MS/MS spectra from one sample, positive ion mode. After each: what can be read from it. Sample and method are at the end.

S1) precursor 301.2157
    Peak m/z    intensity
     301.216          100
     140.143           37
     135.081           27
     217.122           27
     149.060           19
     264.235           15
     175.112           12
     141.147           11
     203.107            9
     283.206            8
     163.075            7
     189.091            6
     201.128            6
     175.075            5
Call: Likely formula C20H28O2 ([M+H]+, ion C20H29O2+). Estimated probability 0.79. RT = 16.0 min.
Assigned peaks: 135.081 = C9H11O+; 149.060 = C9H9O2+; 163.075 = C10H11O2+; 175.075 = C11H11O2+; 175.112 = C12H15O+; 189.091 = C12H13O2+; 201.128 = C14H17O+; 203.107 = C13H15O2+; 217.122 = C14H17O2+; 283.206 = C20H27O+; 301.216 = C20H29O2+ precursor

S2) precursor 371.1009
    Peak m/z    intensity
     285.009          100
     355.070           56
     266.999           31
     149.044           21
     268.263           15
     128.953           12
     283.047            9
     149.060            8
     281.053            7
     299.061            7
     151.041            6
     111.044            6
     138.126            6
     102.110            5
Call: Likely siloxane background ion. Estimated probability 0.95. RT = 18.2 min

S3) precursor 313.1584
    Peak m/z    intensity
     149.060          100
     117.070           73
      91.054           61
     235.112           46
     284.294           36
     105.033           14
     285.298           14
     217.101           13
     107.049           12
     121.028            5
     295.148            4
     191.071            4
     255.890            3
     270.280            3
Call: Best ion formula, uncertain: C23H21O+. The call may need more than this one scan. Estimated probability 0.73. RT = 17.0 min.
Assigned peaks: 91.054 = C7H7+; 105.033 = C7H5O+; 107.049 = C7H7O+; 117.070 = C9H9+; 217.101 = C17H13+; 235.112 = C17H15O+; 295.148 = C23H19+
Candidates for C23H20O [M+H]+, with the chance of each: 0.11 1,3,5-triphenylpent-4-en-1-one, O=C(CC(C=Cc1ccccc1)c1ccccc1)c1ccccc1; 0.89 something else

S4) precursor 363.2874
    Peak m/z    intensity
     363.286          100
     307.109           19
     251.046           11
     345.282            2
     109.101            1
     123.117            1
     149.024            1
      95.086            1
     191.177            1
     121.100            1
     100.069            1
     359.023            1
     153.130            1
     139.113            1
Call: Small ions: 123.117 C9H15+, 121.100 C9H13+, 109.101 C8H13+, 95.086 C7H11+. No confident formula. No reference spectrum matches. RT = 18.6 min

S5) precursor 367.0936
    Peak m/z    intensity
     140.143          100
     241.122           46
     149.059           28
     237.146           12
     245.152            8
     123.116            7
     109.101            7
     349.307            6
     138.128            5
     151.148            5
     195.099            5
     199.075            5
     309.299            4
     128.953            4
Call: Small ions: 151.148 C11H19+, 140.143 C9H18N+, 123.116 C9H15+, 109.101 C8H13+. No confident formula. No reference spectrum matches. RT = 18.7 min

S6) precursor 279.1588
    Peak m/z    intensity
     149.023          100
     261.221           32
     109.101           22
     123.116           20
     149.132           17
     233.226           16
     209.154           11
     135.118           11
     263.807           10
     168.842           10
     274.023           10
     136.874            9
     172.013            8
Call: Likely formula C16H22O4 ([M+H]+, ion C16H23O4+). Likely class: Benzene and substituted derivatives. Estimated probability 0.86. RT = 16.9 min.
Assigned peaks: 109.101 = C8H13+; 123.116 = C9H15+; 149.023 = C8H5O3+; 149.132 = C11H17+
Candidates for C16H22O4 [M+H]+, with the chance of each: 0.15 Dibutyl phthalate, CCCCOC(=O)c1ccccc1C(=O)OCCCC; 0.04 Diisobutyl phthalate, CC(C)COC(=O)c1ccccc1C(=O)OCC(C)C; 0.04 Octyl hydrogen phthalate, CCCCCCCCOC(=O)c1ccccc1C(=O)O; 0.77 something else

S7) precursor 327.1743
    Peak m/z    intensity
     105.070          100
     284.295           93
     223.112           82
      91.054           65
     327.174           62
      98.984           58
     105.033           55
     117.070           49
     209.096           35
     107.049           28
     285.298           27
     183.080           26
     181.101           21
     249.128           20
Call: Precursor loses C6H6 to 249.128. Small ions: 117.070 C9H9+, 107.049 C7H7O+, 105.070 C8H9+, 91.054 C7H7+. Possible markers: 91.054 (benzyl or tropylium). No confident formula. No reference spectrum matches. RT = 18.5 min

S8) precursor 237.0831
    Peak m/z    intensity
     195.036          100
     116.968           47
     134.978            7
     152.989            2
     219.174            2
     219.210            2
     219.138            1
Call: Probably not a sample metabolite as such: calcium adduct ion, CaC8H21O3S+. Estimated probability 0.93. RT = 18.9 min

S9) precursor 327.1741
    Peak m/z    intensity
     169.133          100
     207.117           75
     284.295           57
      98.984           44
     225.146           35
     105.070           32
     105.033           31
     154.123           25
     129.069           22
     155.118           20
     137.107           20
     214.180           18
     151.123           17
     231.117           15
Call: Best ion formula, uncertain: C24H23O+. RT = 17.3 min

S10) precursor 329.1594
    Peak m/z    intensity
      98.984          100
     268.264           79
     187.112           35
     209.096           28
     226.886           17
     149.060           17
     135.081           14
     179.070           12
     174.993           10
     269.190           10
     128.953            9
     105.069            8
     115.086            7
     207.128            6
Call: Small ions: 135.081 C9H11O+, 115.086 C5H11N2O+, 105.069 C8H9+. No confident formula. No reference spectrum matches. RT = 16.4 min

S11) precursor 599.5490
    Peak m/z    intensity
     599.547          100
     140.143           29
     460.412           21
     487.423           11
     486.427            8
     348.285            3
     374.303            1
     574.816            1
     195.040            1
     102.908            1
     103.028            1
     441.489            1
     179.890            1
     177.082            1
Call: Likely formula C35H66N8 ([M+H]+, ion C35H67N8+). Likely class: Organonitrogen compounds. Estimated probability 0.88. RT = 17.1 min.
Assigned peaks: 140.143 = C9H18N+; 374.303 = C20H36N7+; 460.412 = C26H50N7+; 486.427 = C28H52N7+; 487.423 = C27H51N8+; 599.547 = C35H67N8+ precursor
Candidates for C35H66N8 [M+H]+, with the chance of each: 0.25 CC(C)(C)CC(C)(C)Nc1nc2nc(n1)N(C1CC(C)(C)NC(C)(C)C1)CCCCCCN2C1CC(C)(C)NC(C)(C)C1; 0.06 Cc1nc(NC2CCCCC2)nc(N(CCCCCCN(C)C2CC(C)(C)NC(C)(C)C2)C2CC(C)(C)NC(C)(C)C2)n1; 0.69 something else

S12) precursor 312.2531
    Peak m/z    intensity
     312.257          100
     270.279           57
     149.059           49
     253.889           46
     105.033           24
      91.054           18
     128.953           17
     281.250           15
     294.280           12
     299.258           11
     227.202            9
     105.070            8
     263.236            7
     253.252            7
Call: Small ions: 105.070 C8H9+, 91.054 C7H7+. Possible markers: 91.054 (benzyl or tropylium). No confident formula. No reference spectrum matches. RT = 16.0 min

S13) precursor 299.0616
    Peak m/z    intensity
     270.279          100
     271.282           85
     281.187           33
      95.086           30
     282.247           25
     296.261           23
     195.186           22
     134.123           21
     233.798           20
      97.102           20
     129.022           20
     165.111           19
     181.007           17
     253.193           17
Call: Small ions: 97.102 C7H13+, 95.086 C7H11+. No confident formula. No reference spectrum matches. RT = 17.3 min

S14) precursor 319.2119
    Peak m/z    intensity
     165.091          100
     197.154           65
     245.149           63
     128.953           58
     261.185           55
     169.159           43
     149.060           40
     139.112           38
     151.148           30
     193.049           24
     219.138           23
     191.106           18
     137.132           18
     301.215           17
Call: Small ions: 169.159 C11H21O+, 151.148 C11H19+, 139.112 C9H15O+, 137.132 C10H17+. No confident formula. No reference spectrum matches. RT = 15.6 min

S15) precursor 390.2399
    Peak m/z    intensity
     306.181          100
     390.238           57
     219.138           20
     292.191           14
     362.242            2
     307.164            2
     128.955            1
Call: Likely formula C21H31N3O4 ([M+H]+, ion C21H32N3O4+). Estimated probability 0.75. RT = 15.5 min.
Assigned peaks: 219.138 = C14H19O2+; 292.191 = C17H26NO3+; 306.181 = C16H24N3O3+; 390.238 = C21H32N3O4+ precursor

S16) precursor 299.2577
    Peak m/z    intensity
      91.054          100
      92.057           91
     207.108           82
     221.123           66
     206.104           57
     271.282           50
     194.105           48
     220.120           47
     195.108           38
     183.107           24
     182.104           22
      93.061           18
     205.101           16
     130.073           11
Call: Ion formula C18H35O3+; adduct and structure open. This scan alone may not settle the call. RT = 15.4 min

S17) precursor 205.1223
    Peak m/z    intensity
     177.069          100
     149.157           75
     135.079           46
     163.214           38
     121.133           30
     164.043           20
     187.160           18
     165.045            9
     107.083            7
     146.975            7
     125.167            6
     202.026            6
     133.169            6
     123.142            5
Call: Ion formula C13H17O2+; adduct and structure open. This scan alone may not settle the call. Some main peaks are unassigned, so the spectrum may be mixed. RT = 16.6 min

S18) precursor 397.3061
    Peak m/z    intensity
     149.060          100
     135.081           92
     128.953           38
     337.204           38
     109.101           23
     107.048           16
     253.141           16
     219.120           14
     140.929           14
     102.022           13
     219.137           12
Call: Small ions: 135.081 C9H11O+, 109.101 C8H13+. No confident formula. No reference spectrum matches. RT = 15.7 min

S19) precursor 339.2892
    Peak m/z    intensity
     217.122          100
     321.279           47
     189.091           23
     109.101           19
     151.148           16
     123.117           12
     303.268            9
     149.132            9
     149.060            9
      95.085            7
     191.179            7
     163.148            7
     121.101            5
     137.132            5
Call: Ion formula C21H39O3+; adduct and structure open. RT = 15.6 min

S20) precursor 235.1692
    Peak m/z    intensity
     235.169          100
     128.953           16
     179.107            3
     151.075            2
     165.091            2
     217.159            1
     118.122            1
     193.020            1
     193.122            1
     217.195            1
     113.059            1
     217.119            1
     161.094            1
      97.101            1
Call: Likely formula C15H22O2 ([M+H]+, ion C15H23O2+). RT = 18.1 min

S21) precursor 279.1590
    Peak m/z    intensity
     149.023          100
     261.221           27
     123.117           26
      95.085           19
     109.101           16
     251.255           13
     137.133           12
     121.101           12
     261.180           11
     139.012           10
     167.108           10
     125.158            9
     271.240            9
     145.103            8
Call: Likely formula C16H22O4 ([M+H]+, ion C16H23O4+). This scan alone may not settle the call. Estimated probability 0.80. RT = 17.9 min.
Assigned peaks: 95.085 = C7H11+; 109.101 = C8H13+; 121.101 = C9H13+; 123.117 = C9H15+; 137.133 = C10H17+; 149.023 = C8H5O3+
Candidates for C16H22O4 [M+H]+, with the chance of each: 0.11 Dibutyl phthalate, CCCCOC(=O)c1ccccc1C(=O)OCCCC; 0.03 Diisobutyl phthalate, CC(C)COC(=O)c1ccccc1C(=O)OCC(C)C; 0.03 Octyl hydrogen phthalate, CCCCCCCCOC(=O)c1ccccc1C(=O)O; 0.83 something else

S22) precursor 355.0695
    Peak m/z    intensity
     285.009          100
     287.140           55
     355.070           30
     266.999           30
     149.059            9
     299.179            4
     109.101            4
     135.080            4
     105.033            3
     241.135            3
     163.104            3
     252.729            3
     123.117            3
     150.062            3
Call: Likely siloxane background ion. Estimated probability 0.95. RT = 17.9 min

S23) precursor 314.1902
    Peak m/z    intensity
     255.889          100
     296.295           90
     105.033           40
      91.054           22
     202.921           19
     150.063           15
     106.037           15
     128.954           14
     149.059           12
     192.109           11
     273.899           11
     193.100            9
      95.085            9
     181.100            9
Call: Small ions: 95.085 C7H11+, 91.054 C7H7+. Possible markers: 91.054 (benzyl or tropylium). No confident formula. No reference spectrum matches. RT = 15.3 min

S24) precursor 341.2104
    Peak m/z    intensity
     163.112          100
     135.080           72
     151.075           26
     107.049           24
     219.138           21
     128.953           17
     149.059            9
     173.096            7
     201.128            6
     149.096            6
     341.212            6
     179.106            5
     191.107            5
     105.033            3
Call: Likely formula C22H28O3 ([M+H]+, ion C22H29O3+). Estimated probability 0.85. RT = 17.6 min.
Assigned peaks: 107.049 = C7H7O+; 135.080 = C9H11O+; 149.059 = C9H9O2+; 149.096 = C10H13O+; 151.075 = C9H11O2+; 163.112 = C11H15O+; 173.096 = C12H13O+; 179.106 = C11H15O2+; 191.107 = C12H15O2+; 201.128 = C14H17O+; 219.138 = C14H19O2+; 341.212 = C22H29O3+ precursor

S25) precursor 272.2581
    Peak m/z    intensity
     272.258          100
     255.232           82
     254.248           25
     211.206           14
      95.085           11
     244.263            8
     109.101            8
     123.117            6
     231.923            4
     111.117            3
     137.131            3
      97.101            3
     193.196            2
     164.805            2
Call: Likely formula C16H33NO2 ([M+H]+, ion C16H34NO2+). Estimated probability 0.95. RT = 18.0 min.
Assigned peaks: 95.085 = C7H11+; 109.101 = C8H13+; 123.117 = C9H15+; 211.206 = C14H27O+; 244.263 = C15H34NO+; 254.248 = C16H32NO+; 255.232 = C16H31O2+; 272.258 = C16H34NO2+ precursor
Candidates for C16H33NO2 [M+H]+, with the chance of each: 0.30 Myristoyl Ethanolamide, CCCCCCCCCCCCCC(=O)NCCO; 0.08 N-(3-hydroxypropyl)tridecanamide, CCCCCCCCCCCCC(=O)NCCCO; 0.62 something else

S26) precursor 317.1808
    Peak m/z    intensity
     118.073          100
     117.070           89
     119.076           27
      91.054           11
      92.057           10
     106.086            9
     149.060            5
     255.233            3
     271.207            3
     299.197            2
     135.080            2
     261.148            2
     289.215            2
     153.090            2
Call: Small ions: 117.070 C9H9+, 106.086 C4H12NO2+, 91.054 C7H7+. No confident formula. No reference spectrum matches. RT = 17.6 min

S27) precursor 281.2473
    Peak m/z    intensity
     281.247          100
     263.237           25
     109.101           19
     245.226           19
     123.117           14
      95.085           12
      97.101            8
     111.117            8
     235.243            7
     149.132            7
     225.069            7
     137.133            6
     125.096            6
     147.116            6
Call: Best ion formula, uncertain: C18H33O2+. This scan alone may not settle the call. Estimated probability 0.89. RT = 15.8 min.
Assigned peaks: 95.085 = C7H11+; 97.101 = C7H13+; 109.101 = C8H13+; 111.117 = C8H15+; 123.117 = C9H15+; 125.096 = C8H13O+; 137.133 = C10H17+; 147.116 = C11H15+; 149.132 = C11H17+; 245.226 = C18H29+; 263.237 = C18H31O+; 281.247 = C18H33O2+ precursor

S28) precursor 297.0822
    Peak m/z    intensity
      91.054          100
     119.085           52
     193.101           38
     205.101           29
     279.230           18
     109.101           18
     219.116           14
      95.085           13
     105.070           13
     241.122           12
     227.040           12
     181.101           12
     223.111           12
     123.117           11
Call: Small ions: 95.085 C7H11+, 91.054 C7H7+. Possible markers: 91.054 (benzyl or tropylium). No confident formula. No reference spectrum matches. RT = 17.4 min

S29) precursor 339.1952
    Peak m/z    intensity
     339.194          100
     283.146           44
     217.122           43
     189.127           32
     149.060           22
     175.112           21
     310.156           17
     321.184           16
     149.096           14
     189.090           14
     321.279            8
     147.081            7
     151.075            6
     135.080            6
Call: Ion formula C22H27O3+; adduct and structure open. Estimated probability 0.99. RT = 17.4 min.
Assigned peaks: 135.080 = C9H11O+; 147.081 = C10H11O+; 149.060 = C9H9O2+; 149.096 = C10H13O+; 151.075 = C9H11O2+; 175.112 = C12H15O+; 189.090 = C12H13O2+; 189.127 = C13H17O+; 217.122 = C14H17O2+; 310.156 = C20H22O3+•; 321.184 = C22H25O2+; 339.194 = C22H27O3+ precursor

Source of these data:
Sample origin: Homo sapiens
Instrument: LTQ Orbitrap Velos
Material: primary lung fibroblasts
Treatment: mock infection (no virus)
Method: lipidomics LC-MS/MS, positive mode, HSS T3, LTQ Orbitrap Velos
Time: 0 h
Project: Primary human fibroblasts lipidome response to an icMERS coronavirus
